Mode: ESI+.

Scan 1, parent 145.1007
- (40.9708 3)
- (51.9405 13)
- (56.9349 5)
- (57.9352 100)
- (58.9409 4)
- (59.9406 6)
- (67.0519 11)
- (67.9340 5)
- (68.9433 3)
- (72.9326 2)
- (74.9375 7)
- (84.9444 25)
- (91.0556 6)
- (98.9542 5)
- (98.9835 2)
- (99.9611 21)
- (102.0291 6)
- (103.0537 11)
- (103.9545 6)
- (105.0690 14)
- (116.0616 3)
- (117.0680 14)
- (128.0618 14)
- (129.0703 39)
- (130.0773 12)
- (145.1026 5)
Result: Tentative composition C11H13+. Some main peaks are unassigned, so the spectrum may be mixed.

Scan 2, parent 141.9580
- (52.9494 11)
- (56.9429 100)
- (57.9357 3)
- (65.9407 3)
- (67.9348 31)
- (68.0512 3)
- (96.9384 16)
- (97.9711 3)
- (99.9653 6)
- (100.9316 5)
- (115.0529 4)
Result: Reads as inorganic or metal-containing ion.

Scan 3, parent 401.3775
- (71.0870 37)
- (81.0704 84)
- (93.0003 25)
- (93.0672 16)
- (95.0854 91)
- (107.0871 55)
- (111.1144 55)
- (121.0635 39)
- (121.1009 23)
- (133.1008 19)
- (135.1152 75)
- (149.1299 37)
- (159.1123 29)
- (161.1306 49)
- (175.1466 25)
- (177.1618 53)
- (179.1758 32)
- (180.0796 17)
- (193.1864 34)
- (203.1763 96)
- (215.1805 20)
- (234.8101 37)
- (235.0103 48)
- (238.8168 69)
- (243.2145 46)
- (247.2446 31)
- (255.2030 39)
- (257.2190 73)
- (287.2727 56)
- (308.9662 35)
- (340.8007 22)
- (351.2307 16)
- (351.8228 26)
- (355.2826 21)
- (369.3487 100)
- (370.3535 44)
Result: Tentative composition C28H49O+. Some main peaks are unassigned, so the spectrum may be mixed.

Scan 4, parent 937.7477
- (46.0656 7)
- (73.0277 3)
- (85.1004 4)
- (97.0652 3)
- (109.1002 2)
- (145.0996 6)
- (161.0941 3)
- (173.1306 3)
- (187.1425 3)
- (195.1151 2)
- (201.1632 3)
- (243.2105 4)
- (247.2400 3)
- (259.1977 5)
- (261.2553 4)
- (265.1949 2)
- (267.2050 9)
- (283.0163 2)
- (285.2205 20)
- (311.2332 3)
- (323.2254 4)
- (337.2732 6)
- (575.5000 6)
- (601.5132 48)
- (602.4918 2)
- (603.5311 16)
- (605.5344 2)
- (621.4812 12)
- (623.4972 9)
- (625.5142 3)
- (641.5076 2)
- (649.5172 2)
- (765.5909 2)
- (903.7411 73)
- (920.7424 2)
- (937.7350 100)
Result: Tentative composition C59H101O8+.

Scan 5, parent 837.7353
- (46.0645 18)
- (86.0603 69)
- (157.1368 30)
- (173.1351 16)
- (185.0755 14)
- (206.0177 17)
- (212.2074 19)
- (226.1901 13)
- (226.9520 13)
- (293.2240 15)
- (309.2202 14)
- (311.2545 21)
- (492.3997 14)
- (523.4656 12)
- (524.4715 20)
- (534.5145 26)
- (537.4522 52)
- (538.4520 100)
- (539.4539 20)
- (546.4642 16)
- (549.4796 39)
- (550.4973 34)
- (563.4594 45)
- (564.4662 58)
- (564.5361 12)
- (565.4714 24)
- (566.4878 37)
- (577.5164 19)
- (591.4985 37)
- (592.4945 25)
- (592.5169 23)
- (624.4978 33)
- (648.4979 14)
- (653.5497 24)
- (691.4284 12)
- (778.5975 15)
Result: Fragments with one fitting formula: 86.0603 C4H8NO+, 46.0645 C2H8N+. Formula: undetermined. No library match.

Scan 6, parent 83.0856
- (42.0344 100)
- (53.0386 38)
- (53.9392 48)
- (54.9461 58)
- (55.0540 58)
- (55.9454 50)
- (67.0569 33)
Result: Ion formula C6H11+; adduct and structure open. Some main peaks are unassigned, so the spectrum may be mixed.

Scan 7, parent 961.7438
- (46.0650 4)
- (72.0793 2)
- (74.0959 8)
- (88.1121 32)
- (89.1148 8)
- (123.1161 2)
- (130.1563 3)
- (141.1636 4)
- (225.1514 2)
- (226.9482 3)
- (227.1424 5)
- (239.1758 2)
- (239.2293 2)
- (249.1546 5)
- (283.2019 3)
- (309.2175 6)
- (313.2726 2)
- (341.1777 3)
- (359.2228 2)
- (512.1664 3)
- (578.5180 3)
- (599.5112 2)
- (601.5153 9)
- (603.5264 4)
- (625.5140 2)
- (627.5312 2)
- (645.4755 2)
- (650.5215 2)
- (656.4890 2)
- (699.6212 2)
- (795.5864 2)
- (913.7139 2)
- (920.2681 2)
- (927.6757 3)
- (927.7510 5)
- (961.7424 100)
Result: Fragments with one fitting formula: 141.1636 C10H21+, 123.1161 C9H15+, 88.1121 C5H14N+, 74.0959 C4H12N+, 46.0650 C2H8N+. Formula: undetermined. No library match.

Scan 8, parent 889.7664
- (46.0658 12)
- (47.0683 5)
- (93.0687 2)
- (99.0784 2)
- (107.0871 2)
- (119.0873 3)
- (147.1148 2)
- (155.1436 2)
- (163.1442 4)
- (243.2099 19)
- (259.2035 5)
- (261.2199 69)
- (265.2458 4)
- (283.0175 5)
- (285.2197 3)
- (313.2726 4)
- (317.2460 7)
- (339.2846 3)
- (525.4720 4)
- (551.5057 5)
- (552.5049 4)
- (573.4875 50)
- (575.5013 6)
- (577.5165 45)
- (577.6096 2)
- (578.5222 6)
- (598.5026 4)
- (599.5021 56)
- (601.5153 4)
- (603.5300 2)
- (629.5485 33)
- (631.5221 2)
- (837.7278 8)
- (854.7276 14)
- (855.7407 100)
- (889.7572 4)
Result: Neutral losses: H2O + NH3 to 854.7276. Fragments with one fitting formula: 46.0658 C2H8N+. Formula: undetermined. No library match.

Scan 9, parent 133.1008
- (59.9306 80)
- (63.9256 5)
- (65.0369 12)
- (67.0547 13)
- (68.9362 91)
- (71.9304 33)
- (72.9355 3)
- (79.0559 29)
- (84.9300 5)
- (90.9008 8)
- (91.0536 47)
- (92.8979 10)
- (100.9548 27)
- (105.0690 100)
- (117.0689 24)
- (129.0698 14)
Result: Ion formula C10H13+; adduct and structure open. Some main peaks are unassigned, so the spectrum may be mixed.

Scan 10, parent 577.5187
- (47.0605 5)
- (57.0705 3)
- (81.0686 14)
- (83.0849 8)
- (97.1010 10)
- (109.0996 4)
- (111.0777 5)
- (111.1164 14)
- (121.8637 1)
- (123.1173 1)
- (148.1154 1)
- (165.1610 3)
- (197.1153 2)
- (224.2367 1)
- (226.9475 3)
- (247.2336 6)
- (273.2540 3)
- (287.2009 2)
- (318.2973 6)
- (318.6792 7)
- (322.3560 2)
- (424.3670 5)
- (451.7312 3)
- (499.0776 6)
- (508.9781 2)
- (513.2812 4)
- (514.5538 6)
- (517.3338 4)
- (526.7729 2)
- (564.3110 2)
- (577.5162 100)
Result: Fragments with one fitting formula: 123.1173 C9H15+, 111.1164 C8H15+, 97.1010 C7H13+, 83.0849 C6H11+, 57.0705 C4H9+. Formula: undetermined. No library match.

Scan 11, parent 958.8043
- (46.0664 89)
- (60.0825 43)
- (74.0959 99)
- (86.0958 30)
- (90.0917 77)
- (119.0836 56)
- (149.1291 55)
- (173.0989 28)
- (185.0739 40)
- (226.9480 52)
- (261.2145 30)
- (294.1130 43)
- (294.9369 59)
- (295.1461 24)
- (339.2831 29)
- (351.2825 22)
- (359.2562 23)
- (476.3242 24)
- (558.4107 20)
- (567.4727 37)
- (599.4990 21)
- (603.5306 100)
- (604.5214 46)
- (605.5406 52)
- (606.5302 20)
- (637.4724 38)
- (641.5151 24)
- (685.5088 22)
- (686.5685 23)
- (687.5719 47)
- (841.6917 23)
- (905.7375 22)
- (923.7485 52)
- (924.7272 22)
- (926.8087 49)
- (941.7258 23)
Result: Fragments with one fitting formula: 90.0917 C4H12NO+, 86.0958 C5H12N+, 74.0959 C4H12N+. Commonly read as 86.0958 (leucine or isoleucine immonium), though other structures fit. Formula: undetermined. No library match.

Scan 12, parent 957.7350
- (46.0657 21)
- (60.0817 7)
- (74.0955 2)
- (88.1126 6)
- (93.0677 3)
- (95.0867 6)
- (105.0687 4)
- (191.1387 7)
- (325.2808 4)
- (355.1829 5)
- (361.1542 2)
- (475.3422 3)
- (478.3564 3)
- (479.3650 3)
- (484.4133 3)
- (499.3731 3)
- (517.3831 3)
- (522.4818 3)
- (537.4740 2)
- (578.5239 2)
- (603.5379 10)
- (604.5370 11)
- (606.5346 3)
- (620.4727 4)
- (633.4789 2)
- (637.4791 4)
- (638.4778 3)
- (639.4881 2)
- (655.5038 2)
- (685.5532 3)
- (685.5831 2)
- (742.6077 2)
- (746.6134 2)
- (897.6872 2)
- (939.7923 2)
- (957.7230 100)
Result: Fragments with one fitting formula: 88.1126 C5H14N+, 46.0657 C2H8N+. Formula: undetermined. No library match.

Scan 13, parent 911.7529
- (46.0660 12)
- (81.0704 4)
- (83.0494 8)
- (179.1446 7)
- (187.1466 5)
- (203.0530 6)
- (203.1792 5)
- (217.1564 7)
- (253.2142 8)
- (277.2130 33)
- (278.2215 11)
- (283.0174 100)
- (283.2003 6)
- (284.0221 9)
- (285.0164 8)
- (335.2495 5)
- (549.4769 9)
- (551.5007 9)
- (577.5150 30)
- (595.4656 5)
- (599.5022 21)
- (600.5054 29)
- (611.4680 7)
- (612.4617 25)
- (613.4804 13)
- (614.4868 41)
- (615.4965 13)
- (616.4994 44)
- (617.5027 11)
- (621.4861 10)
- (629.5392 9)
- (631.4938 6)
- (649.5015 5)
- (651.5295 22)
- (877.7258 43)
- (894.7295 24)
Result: Neutral losses: NH3 to 894.7295. Fragments with one fitting formula: 83.0494 C5H7O+. Formula: undetermined. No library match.

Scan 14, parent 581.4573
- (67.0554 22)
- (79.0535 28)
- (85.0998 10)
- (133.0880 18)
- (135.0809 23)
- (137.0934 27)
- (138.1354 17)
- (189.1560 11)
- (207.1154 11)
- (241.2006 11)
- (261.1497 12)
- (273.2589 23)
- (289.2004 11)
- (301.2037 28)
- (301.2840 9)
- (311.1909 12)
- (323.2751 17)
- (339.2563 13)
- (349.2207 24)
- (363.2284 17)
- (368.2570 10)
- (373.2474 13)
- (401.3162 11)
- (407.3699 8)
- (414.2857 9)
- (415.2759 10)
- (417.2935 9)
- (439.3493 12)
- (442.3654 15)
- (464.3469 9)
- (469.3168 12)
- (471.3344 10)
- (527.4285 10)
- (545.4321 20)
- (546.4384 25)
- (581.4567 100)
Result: Neutral losses: 3 H2O to 527.4285. Fragments with one fitting formula: 135.0809 C9H11O+, 79.0535 C6H7+. Formula: undetermined. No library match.

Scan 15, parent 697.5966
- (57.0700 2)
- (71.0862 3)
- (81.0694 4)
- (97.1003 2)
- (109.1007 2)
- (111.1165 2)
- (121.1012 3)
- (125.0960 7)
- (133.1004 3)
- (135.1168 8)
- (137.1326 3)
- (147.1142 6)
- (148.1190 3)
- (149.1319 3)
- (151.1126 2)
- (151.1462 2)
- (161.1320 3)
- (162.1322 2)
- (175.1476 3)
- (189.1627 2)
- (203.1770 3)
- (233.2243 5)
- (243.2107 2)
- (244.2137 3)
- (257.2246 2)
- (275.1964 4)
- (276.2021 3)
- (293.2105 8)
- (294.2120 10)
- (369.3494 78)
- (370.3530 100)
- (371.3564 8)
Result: Fragments with one fitting formula: 135.1168 C10H15+, 125.0960 C8H13O+. Formula: undetermined. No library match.

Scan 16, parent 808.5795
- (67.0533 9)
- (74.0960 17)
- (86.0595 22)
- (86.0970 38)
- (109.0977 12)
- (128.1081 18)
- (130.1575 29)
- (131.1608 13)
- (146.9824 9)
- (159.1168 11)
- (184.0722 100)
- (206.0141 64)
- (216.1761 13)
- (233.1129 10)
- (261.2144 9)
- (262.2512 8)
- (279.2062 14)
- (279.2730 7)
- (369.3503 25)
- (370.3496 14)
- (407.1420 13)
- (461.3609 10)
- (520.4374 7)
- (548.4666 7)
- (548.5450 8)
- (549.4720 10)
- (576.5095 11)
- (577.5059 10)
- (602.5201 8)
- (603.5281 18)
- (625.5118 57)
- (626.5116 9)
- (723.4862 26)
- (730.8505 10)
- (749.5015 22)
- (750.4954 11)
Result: Fragments with one fitting formula: 159.1168 C12H15+, 86.0970 C5H12N+, 86.0595 C4H8NO+, 74.0960 C4H12N+, 67.0533 C5H7+. Formula: undetermined. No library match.

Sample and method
Organism: Homo sapiens
Instrument: 6545 Q-TOF LC/MS
Project: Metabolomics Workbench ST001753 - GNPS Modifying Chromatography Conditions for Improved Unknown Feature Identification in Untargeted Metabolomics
Keywords: GNPS
